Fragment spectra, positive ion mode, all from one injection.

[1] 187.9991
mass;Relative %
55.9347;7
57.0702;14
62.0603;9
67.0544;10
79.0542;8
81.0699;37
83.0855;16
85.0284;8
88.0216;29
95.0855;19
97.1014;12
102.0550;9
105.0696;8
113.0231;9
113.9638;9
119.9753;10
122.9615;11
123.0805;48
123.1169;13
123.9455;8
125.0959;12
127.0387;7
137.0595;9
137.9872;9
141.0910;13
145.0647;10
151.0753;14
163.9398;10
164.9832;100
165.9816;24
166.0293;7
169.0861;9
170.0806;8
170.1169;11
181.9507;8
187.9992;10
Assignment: Likely calcium adduct ion: CaC6H7NO2Na+. Estimated probability 0.54. Retention time: 0.7 min.

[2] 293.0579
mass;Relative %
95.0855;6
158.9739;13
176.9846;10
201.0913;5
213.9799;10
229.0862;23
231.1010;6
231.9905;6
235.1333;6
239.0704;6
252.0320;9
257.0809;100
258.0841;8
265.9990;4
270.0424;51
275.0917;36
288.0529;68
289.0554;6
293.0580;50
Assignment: Precursor loses HCl to 257.0809. Low-mass fragments fit 95.0855 C7H11+. No confident formula. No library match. Retention time: 4.5 min.

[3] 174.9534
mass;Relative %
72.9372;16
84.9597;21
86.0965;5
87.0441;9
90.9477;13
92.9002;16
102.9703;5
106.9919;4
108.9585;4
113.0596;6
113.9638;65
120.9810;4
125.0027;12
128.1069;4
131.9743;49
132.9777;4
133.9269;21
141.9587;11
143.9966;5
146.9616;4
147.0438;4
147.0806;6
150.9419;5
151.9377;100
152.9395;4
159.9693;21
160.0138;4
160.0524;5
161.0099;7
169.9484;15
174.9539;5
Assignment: Likely inorganic or metal-containing ion. Estimated probability 0.80. Retention time: 0.3 min.

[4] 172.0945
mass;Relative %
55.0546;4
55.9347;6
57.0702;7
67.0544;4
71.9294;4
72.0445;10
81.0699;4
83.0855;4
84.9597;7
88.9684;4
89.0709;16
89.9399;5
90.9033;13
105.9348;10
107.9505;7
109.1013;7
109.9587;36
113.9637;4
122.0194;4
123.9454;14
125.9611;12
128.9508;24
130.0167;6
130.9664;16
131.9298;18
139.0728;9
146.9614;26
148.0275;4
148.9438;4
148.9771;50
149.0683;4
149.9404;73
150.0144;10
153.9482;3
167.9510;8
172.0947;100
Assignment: Low-mass fragments fit 57.0702 C4H9+. No confident formula. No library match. Retention time: 0.2 min.

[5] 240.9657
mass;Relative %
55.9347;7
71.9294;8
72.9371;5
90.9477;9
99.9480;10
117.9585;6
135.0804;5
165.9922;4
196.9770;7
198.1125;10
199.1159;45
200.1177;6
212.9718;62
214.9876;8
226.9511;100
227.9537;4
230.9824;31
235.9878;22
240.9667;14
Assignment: Likely inorganic or metal-containing ion. Estimated probability 0.80. Retention time: 4.2 min.

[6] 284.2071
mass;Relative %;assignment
55.0547;15;C4H7+
57.0703;64;C4H9+
67.0544;14;C5H7+
69.0700;55;C5H9+
71.0492;11;C4H7O+
71.0857;51;C5H11+
79.0542;11;C6H7+
81.0698;47;C6H9+
83.0856;36;C6H11+
85.1012;33;C6H13+
89.0597;100;C4H9O2+
93.0701;27;C7H9+
95.0856;61;C7H11+
97.0650;13;C6H9O+
97.1009;45;C7H13+
99.0807;13;C6H11O+
101.0601;12;C5H9O2+
107.0856;36;C8H11+
109.1015;30;C8H13+
111.0801;12;C7H11O+
121.1011;32;C9H13+
123.1170;14;C9H15+
125.0959;12;C8H13O+
133.0859;40;C6H13O3+
135.1171;43;C10H15+
139.1119;15;C9H15O+
153.1276;12;C10H17O+
156.0112;12;
163.1483;12;
239.1490;75;C10H23O6+ (loss of C2H7N)
243.0805;11;
247.2419;29;
261.0424;25;
261.0909;45;
265.2507;12;
267.1963;12;
Assignment: C12H30NO6+; most likely C12H26O6 as [M+NH4]+. No structure assigned. Estimated probability 0.84. Retention time: 3.2 min.
Ranked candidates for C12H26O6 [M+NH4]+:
  3,6,9,12,15-Pentaoxaheptadecan-1-ol, CCOCCOCCOCCOCCOCCO 10%
  something else 90%

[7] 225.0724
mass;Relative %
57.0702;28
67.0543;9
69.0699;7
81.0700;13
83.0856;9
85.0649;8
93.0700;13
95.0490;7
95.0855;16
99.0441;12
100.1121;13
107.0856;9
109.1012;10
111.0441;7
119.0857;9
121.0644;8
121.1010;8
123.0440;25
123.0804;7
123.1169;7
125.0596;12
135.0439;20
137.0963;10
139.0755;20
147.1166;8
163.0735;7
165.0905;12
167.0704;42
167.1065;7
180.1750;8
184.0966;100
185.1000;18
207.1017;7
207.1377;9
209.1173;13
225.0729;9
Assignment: Low-mass fragments fit 139.0755 C8H11O2+, 125.0596 C7H9O2+, 123.0804 C8H11O+, 111.0441 C6H7O2+, 99.0441 C5H7O2+, 95.0855 C7H11+, 95.0490 C6H7O+, 93.0700 C7H9+, 85.0649 C5H9O+, 83.0856 C6H11+, 81.0700 C6H9+, 69.0699 C5H9+, 67.0543 C5H7+, 57.0702 C4H9+. No confident formula. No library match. Retention time: 4.0 min.

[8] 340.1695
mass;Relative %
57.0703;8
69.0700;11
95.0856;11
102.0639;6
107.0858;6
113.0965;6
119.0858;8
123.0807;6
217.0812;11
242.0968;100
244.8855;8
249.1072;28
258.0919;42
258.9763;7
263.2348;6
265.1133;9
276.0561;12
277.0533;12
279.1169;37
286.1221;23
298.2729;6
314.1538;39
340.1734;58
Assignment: Tentative formulas, best first: C24H22NO+ (score 0.66, explains 64%). Under C24H22NO+: fragments: 314.1538 C22H20NO+, 286.1221 C20H16NO+, 279.1169 C22H15+, 258.0919 C18H12NO+, 242.0968 C18H12N+, 123.0807 C8H11O+, 119.0858 C9H11+, 113.0965 C7H13O+, 107.0858 C8H11+, 95.0856 C7H11+, 69.0700 C5H9+, 57.0703 C4H9+. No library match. Retention time: 3.1 min.

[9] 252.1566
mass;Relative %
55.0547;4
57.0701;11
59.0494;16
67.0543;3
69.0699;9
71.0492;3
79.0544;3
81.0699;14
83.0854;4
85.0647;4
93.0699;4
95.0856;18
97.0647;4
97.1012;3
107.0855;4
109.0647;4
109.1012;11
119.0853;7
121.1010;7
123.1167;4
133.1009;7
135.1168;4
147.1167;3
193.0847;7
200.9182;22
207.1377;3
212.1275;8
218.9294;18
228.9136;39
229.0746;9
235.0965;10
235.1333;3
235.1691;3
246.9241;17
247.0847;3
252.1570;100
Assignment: Tentative composition C12H23NNaO3+. This ion alone may not settle the call. Retention time: 3.0 min.

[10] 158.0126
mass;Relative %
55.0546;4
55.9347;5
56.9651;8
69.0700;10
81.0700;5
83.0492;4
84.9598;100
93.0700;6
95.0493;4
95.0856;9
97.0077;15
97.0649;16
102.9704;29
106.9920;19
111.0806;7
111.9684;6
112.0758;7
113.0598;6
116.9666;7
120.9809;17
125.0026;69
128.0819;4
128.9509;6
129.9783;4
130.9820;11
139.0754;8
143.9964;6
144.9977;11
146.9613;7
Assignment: No confident formula. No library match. Retention time: 0.3 min.

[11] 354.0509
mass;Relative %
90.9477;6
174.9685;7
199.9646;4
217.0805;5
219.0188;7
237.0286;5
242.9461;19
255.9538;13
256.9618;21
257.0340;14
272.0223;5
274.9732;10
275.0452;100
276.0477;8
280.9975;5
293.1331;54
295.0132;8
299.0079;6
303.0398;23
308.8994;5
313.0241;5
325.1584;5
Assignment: Likely iron adduct ion: FeC13H18N2O6+. Estimated probability 0.64. Retention time: 3.4 min.

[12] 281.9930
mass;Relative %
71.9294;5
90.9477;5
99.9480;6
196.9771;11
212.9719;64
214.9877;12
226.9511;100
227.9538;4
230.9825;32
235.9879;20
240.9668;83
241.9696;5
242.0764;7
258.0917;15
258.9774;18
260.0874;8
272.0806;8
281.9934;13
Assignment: Likely inorganic or metal-containing ion. Estimated probability 0.80. Retention time: 4.1 min.

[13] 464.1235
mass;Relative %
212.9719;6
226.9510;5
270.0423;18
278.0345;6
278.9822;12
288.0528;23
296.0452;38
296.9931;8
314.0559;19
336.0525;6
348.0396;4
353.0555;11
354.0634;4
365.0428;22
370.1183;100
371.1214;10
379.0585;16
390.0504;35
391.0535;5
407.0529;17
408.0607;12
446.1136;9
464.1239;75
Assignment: Precursor loses C4H8 to 408.0607. Tentative formulas, best first: C18H28NO9P2+ (score 0.58, explains 97%). The first would be C18H27NO9P2 as [M+H]+. Under C18H28NO9P2+: fragment formulas: 446.1136 C18H26NO8P2+, 408.0607 C14H20NO9P2+, 390.0504 C14H18NO8P2+, 353.0555 C12H19O8P2+, 348.0396 C12H16NO7P2+, 314.0559 C9H18NO7P2+, 296.9931 C8H11O8P2+, 296.0452 C9H16NO6P2+, 278.9822 C8H9O7P2+, 278.0345 C9H14NO5P2+, 226.9510 C4H5O7P2+, 212.9719 C4H7O6P2+. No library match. Retention time: 4.3 min.

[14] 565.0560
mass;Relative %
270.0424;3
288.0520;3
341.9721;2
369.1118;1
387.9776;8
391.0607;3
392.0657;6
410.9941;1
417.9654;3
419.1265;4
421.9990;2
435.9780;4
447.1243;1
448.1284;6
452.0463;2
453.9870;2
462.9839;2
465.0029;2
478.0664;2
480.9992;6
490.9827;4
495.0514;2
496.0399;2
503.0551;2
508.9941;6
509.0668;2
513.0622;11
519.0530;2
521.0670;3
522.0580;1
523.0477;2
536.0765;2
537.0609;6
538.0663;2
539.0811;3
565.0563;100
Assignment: Precursor loses CO to 537.0609, CO2 to 521.0670, C4H8 to 508.9941. No confident formula. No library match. Retention time: 4.1 min.

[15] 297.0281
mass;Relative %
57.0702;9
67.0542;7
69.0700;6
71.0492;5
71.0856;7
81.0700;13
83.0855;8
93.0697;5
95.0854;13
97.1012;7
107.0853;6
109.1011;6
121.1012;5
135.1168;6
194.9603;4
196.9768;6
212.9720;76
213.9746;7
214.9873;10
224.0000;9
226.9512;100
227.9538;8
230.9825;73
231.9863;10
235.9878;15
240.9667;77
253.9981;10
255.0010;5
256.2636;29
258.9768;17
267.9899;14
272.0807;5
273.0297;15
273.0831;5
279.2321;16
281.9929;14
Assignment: Likely iron adduct ion: FeC9H13N4O4+. Estimated probability 0.53. Retention time: 4.3 min.

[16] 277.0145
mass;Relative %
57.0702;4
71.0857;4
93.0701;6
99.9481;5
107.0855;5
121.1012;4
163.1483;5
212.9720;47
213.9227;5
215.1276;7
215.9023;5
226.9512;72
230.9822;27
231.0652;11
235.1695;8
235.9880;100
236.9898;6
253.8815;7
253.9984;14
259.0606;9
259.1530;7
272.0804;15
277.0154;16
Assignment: Likely inorganic or metal-containing ion. Estimated probability 0.80. Retention time: 3.8 min.

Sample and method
Mass spectrometer: Q Exactive
Run type: standard
Material: altertoxin II
Method: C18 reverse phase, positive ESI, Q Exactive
Extract: ethyl acetate
Study: Chemical and Genetic Fungal Diversity
MassIVE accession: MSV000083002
